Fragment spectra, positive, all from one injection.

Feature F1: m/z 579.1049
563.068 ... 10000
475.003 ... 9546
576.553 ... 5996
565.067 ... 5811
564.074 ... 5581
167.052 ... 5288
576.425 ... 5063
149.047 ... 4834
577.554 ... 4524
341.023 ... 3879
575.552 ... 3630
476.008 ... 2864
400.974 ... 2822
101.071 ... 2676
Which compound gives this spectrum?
Not annotated. Elutes at 520 s.

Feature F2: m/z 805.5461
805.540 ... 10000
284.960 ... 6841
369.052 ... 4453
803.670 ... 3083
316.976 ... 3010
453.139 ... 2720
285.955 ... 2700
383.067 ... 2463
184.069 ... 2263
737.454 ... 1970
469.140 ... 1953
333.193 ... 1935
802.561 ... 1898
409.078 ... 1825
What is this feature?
Unassigned. Elutes at 522 s.

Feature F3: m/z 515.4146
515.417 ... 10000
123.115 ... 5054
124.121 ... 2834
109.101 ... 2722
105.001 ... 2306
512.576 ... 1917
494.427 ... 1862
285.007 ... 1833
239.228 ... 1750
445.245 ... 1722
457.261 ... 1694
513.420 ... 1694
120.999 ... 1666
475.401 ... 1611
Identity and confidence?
No confident match or formula. Elutes at 543 s.

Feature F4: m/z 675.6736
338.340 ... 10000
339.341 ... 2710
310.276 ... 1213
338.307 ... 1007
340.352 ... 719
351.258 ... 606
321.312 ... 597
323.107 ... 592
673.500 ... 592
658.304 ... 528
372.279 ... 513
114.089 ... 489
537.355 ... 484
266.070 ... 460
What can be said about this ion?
The ion is C44H87N2O2+. A better scan would help confirm this. Elutes at 501 s.
Peak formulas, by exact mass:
- 310.276 C19H36NO2+
- 338.307 C21H40NO2+
- 338.340 C22H44NO+

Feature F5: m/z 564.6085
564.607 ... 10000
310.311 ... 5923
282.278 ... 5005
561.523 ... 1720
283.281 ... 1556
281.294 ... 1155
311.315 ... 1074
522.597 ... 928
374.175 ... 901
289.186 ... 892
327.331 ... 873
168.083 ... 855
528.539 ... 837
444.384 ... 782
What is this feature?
Neutral losses: C2H2O to 522.597. Formula candidates: C38H78NO+ (26% of fragment height). Elutes at 503 s.

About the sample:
Organism: Homo sapiens
Acquired on: maXis
Run details: clinical group: severe dental caries; dentition stage: Primary; method: C18 reverse phase, ESI positive, maXis; material: saliva; extract: methanol-water (4:1)
Dataset: Children Saliva
